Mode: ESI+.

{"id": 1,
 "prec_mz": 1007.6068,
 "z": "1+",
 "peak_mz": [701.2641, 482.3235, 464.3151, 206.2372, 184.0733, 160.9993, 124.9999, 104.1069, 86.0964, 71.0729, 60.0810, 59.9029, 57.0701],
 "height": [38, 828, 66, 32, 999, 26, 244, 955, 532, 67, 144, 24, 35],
 "annotation": ["", "C23H49NO7P+", "C30H42NO3+", "", "C5H15NO4P+", "", "C2H6O4P+", "C5H14NO+", "C5H12N+", "", "C3H10N+", "", ""]}
-> Probably LPE 20:3, C25H46NO7P, as [2M+H]+. This ion alone may not settle the call. Estimated probability 0.81. RT = 436 s

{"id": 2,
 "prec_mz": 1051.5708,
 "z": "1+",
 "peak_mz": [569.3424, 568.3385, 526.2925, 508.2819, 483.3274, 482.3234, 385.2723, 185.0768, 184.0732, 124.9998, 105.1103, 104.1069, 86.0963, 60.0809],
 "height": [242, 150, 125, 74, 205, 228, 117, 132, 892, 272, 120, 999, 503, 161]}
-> Low-mass fragments fit 104.1069 C5H14NO+, 86.0963 C5H12N+, 60.0809 C3H10N+. RT = 436 s

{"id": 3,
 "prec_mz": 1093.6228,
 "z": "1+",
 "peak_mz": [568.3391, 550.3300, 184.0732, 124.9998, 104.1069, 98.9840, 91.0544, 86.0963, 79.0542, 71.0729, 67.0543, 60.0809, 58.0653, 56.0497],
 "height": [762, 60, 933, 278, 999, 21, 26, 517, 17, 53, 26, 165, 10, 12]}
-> Low-mass fragments fit 104.1069 C5H14NO+, 86.0963 C5H12N+, 60.0809 C3H10N+. RT = 437 s

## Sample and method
Organism or sample type: Mus musculus
MS platform: Q Exactive
Preparation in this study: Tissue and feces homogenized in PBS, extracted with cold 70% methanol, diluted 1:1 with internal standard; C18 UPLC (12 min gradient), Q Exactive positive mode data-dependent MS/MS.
Extract: 70% methanol
Material: blood serum
Study: BAAT knockout mouse metabolome
Tags: Mouse, bile acid, BAAT
Repository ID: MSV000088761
